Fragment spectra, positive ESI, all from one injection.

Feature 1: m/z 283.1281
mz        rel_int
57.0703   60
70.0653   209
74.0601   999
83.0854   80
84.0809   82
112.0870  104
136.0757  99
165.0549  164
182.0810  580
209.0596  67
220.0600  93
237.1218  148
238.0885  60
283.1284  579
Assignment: [M+H]+ of C13H18N2O5; a weak lead is Thr-Tyr, CC(O)C(N)C(=O)NC(Cc1ccc(O)cc1)C(=O)O or something close to it. Class: Carboxylic acids and derivatives. (p = 0.69). RT 2.1 min.
Peaks: 57.0703: C4H9+; 70.0653: C4H8N+; 74.0601: C3H8NO+; 83.0854: C6H11+; 84.0809: C5H10N+; 136.0757: C8H10NO+; 165.0549: C9H9O3+; 182.0810: C9H12NO3+; 220.0600: C11H10NO4+ (C2H9NO lost); 283.1284: precursor
Structure candidates for C13H18N2O5 [M+H]+, most likely first: Thr-Tyr, CC(O)C(N)C(=O)NC(Cc1ccc(O)cc1)C(=O)O 69%; not listed 31%

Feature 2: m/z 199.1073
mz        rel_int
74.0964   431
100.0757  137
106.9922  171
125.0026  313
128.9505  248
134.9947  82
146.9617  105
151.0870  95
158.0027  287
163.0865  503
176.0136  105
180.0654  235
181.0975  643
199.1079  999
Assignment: C9H15N2O3+; most likely C9H14N2O3 as [M+H]+. No structure assigned. (p = 0.74). RT 2.1 min.
Peaks: 74.0964: C4H12N+; 100.0757: C5H10NO+ (C4H5NO2 lost); 151.0870: C8H11N2O+ (CH4O2 lost); 163.0865: C9H11N2O+ (2 H2O lost); 181.0975: C9H13N2O2+ (H2O lost); 199.1079: precursor
Structure candidates for C9H14N2O3 [M+H]+, most likely first: 2-Methyl-3-(2',3',4'-trihydroxybutyl)pyrazine, Cc1nccnc1CC(O)C(O)CO 29%; OCCc1cnc(CCO)c(CO)n1 (in silico) 4%; not listed 67%

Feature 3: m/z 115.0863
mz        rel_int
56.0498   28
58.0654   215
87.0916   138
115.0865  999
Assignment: [M+H]+ of C5H10N2O; best candidate, uncertain: 1,3-Dimethyl-2-imidazolidinone, CN1CCN(C)C1=O. (p = 0.68). RT 2.1 min.
Peaks: 56.0498: C3H6N+ (C2H5NO lost); 58.0654: C3H8N+ (C2H3NO lost); 87.0916: C4H11N2+ (CO lost); 115.0865: precursor
Structure candidates for C5H10N2O [M+H]+, most likely first: 1,3-Dimethyl-2-imidazolidinone, CN1CCN(C)C1=O 68%; 1-methylpiperazin-2-one, CN1CCNCC1=O 7%; not listed 25%

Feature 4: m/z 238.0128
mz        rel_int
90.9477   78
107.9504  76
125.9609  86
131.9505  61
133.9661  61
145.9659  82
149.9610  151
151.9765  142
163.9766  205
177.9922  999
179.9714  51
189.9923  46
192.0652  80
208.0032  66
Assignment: Reads as inorganic or metal-containing ion. (p = 0.80). RT 2.1 min.

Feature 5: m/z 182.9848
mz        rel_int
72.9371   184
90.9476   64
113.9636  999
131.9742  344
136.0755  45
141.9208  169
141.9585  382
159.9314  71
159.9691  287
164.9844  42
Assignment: Reads as inorganic or metal-containing ion. (p = 0.80). RT 2.1 min.

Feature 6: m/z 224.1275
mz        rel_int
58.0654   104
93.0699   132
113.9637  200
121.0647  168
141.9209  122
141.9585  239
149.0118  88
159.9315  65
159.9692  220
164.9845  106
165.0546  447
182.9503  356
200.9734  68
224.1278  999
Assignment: Composition C12H18NO3+; not identified further. This scan alone may not settle the call. RT 2.1 min.

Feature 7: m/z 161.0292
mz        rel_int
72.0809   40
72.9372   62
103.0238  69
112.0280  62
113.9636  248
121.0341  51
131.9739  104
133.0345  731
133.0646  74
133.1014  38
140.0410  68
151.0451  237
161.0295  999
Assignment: Mass differences fit CO to 133.0345. RT 2.1 min.

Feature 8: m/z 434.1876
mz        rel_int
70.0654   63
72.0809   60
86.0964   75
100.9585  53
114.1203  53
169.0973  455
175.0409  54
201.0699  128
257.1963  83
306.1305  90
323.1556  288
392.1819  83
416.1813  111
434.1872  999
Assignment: Ion formula probably C17H32N5O4S2+. (p = 0.64). RT 2.1 min.
Peaks: 70.0654: C4H8N+; 72.0809: C4H10N+; 86.0964: C5H12N+; 169.0973: C8H13N2O2+; 257.1963: C12H25N4O2+; 306.1305: C12H24N3O2S2+; 323.1556: C12H27N4O2S2+; 434.1872: precursor

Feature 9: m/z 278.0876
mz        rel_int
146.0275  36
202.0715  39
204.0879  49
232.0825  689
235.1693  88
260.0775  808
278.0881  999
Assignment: Ion formula probably C11H12N5O4+. (p = 0.60). RT 2.1 min.
Peaks: 202.0715: C9H8N5O+ (C2H4O3 lost); 204.0879: C9H10N5O+ (C2H2O3 lost); 232.0825: C10H10N5O2+ (CH2O2 lost); 260.0775: C11H10N5O3+ (H2O lost); 278.0881: precursor

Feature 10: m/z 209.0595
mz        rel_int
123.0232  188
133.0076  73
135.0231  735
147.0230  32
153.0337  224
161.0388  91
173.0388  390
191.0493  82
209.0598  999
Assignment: Candidate ion formulas, none certain: C14H9O2+, score 0.84. Mass differences fit H2O to 191.0493, 2 H2O to 173.0388. RT 2.1 min.

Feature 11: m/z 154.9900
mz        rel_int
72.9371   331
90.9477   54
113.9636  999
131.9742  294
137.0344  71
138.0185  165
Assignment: Reads as inorganic or metal-containing ion. (p = 0.80). RT 2.2 min.

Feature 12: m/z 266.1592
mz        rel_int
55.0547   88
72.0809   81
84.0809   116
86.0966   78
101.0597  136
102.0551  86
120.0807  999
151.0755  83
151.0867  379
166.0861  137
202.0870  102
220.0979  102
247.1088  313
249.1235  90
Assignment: By mass alone: 120.0807 C8H10N+, 102.0551 C4H8NO2+, 101.0597 C5H9O2+, 86.0966 C5H12N+, 84.0809 C5H10N+, 72.0809 C4H10N+, 55.0547 C4H7+. Possible markers: 120.0807 (phenylalanine immonium). RT 2.2 min.

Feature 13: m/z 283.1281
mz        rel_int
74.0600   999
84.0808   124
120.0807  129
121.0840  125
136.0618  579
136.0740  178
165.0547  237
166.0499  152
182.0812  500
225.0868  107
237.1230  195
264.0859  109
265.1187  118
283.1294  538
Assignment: [M+H]+ of C13H18N2O5; a weak lead is Thr-Tyr, CC(O)C(N)C(=O)NC(Cc1ccc(O)cc1)C(=O)O or something close to it. Class: Carboxylic acids and derivatives. (p = 0.56). RT 2.2 min.
Peaks: 74.0600: C3H8NO+; 84.0808: C5H10N+; 120.0807: C8H10N+; 165.0547: C9H9O3+; 166.0499: C8H8NO3+; 182.0812: C9H12NO3+; 225.0868: C10H13N2O4+ (C3H6O lost); 237.1230: C12H17N2O3+ (CH2O2 lost); 265.1187: C13H17N2O4+ (H2O lost); 283.1294: precursor
Structure candidates for C13H18N2O5 [M+H]+, most likely first: Thr-Tyr, CC(O)C(N)C(=O)NC(Cc1ccc(O)cc1)C(=O)O 56%; not listed 44%

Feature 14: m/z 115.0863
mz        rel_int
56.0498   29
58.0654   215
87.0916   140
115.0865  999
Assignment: [M+H]+ of C5H10N2O; best candidate, uncertain: 1,3-Dimethyl-2-imidazolidinone, CN1CCN(C)C1=O. (p = 0.68). RT 2.2 min.
Peaks: 56.0498: C3H6N+ (C2H5NO lost); 58.0654: C3H8N+ (C2H3NO lost); 87.0916: C4H11N2+ (CO lost); 115.0865: precursor
Structure candidates for C5H10N2O [M+H]+, most likely first: 1,3-Dimethyl-2-imidazolidinone, CN1CCN(C)C1=O 68%; 1-methylpiperazin-2-one, CN1CCNCC1=O 7%; not listed 25%

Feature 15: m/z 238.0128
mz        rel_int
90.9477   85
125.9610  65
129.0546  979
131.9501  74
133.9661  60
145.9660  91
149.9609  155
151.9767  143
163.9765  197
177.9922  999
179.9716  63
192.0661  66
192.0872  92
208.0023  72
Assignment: Reads as inorganic or metal-containing ion. (p = 0.80). RT 2.2 min.

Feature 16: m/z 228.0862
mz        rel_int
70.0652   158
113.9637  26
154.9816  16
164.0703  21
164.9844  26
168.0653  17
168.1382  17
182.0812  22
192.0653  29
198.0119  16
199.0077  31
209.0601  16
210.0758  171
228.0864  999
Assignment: Composition C10H14NO5+; not identified further. This scan alone may not settle the call. (p = 0.97). RT 2.2 min.
Peaks: 70.0652: C4H8N+; 164.0703: C9H10NO2+ (CH2O2 + H2O lost); 168.0653: C8H10NO3+ (C2H4O2 lost); 182.0812: C9H12NO3+ (CH2O2 lost); 192.0653: C10H10NO3+ (2 H2O lost); 210.0758: C10H12NO4+ (H2O lost); 228.0864: precursor

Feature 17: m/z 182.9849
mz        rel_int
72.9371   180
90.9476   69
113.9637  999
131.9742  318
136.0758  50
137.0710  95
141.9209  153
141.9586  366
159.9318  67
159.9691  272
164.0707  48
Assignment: Reads as inorganic or metal-containing ion. (p = 0.80). RT 2.2 min.

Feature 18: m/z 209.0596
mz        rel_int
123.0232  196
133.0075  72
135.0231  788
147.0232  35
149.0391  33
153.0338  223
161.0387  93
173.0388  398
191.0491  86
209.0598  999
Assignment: Candidate ion formulas, none certain: C14H9O2+, score 0.84. Mass differences fit H2O to 191.0491, 2 H2O to 173.0388. RT 2.2 min.

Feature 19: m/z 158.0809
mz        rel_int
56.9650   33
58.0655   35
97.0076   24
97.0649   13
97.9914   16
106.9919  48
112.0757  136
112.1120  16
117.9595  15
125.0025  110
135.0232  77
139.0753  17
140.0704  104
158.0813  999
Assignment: Composition C7H12NO3+; not identified further. This scan alone may not settle the call. RT 2.2 min.

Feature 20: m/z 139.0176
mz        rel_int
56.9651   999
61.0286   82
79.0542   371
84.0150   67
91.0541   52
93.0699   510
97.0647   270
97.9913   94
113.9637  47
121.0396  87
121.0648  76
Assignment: Likely calcium adduct ion: CaC4H7N2O+. This scan alone may not settle the call. (p = 0.90). RT 2.2 min.

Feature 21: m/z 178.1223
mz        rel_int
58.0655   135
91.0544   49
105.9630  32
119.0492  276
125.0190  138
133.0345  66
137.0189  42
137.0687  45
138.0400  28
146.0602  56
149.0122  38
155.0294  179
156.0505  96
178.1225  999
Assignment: Ion formula probably C11H16NO+. RT 2.3 min.

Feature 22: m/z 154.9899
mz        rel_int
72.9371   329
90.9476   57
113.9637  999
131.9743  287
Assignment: Reads as inorganic or metal-containing ion. (p = 0.80). RT 2.3 min.

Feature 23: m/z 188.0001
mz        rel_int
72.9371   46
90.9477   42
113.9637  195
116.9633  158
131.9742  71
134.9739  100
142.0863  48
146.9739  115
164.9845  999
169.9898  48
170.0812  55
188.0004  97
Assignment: Reads as inorganic or metal-containing ion. (p = 0.80). RT 2.3 min.

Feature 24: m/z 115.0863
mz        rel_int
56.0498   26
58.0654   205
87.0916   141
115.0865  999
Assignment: [M+H]+ of C5H10N2O; best candidate, uncertain: 1,3-Dimethyl-2-imidazolidinone, CN1CCN(C)C1=O. (p = 0.68). RT 2.3 min.
Peaks: 56.0498: C3H6N+ (C2H5NO lost); 58.0654: C3H8N+ (C2H3NO lost); 87.0916: C4H11N2+ (CO lost); 115.0865: precursor
Structure candidates for C5H10N2O [M+H]+, most likely first: 1,3-Dimethyl-2-imidazolidinone, CN1CCN(C)C1=O 68%; 1-methylpiperazin-2-one, CN1CCNCC1=O 7%; not listed 25%

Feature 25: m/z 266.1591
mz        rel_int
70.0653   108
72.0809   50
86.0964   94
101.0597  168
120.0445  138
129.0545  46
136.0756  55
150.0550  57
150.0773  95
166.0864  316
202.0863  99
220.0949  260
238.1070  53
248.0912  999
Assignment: Ion formula probably C11H24NO6+. This spectrum alone may not be enough to confirm it. RT 2.3 min.

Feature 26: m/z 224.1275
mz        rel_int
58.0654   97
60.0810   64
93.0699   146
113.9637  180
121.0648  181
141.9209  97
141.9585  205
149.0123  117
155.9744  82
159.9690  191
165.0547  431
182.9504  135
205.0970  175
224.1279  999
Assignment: Composition C12H18NO3+; not identified further. RT 2.3 min.

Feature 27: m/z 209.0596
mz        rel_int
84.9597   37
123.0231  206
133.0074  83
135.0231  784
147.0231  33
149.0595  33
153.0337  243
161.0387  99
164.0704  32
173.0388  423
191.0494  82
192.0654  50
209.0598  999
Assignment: Likely calcium adduct ion: CaC8H13N2O2+. This scan alone may not settle the call. (p = 0.81). RT 2.3 min.

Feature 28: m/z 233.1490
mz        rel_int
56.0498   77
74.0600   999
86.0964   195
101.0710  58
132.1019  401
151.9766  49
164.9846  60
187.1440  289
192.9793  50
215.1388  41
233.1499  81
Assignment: C10H21N2O4+; most likely C10H20N2O4 as [M+H]+. No structure assigned. Class: Carboxylic acids and derivatives. (p = 0.98). RT 2.3 min.
Peaks: 56.0498: C3H6N+; 74.0600: C3H8NO+; 86.0964: C5H12N+; 101.0710: C4H9N2O+; 132.1019: C6H14NO2+; 187.1440: C9H19N2O2+ (CH2O2 lost); 215.1388: C10H19N2O3+ (H2O lost); 233.1499: precursor
Structure candidates for C10H20N2O4 [M+H]+, most likely first: Threonylleucine, CC(C)CC(NC(=O)C(N)C(C)O)C(=O)O 30%; Thr-Ile, CCC(C)C(NC(=O)C(N)C(C)O)C(=O)O 10%; not listed 60%

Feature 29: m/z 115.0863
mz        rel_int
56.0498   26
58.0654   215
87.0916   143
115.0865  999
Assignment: [M+H]+ of C5H10N2O; best candidate, uncertain: 1,3-Dimethyl-2-imidazolidinone, CN1CCN(C)C1=O. (p = 0.68). RT 2.4 min.
Peaks: 56.0498: C3H6N+ (C2H5NO lost); 58.0654: C3H8N+ (C2H3NO lost); 87.0916: C4H11N2+ (CO lost); 115.0865: precursor
Structure candidates for C5H10N2O [M+H]+, most likely first: 1,3-Dimethyl-2-imidazolidinone, CN1CCN(C)C1=O 68%; 1-methylpiperazin-2-one, CN1CCNCC1=O 7%; not listed 25%

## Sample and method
Sample origin: Ovis aries
MS platform: Q Exactive
Preparation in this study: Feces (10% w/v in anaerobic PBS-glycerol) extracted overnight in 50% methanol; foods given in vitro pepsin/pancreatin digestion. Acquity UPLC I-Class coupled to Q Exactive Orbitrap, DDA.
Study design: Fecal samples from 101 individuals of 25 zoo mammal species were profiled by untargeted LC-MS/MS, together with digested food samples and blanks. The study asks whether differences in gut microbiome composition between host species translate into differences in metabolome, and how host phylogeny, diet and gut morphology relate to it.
Extract: 50% methanol
Method: LC-MS/MS, Q Exactive, DDA
Material: feces
Data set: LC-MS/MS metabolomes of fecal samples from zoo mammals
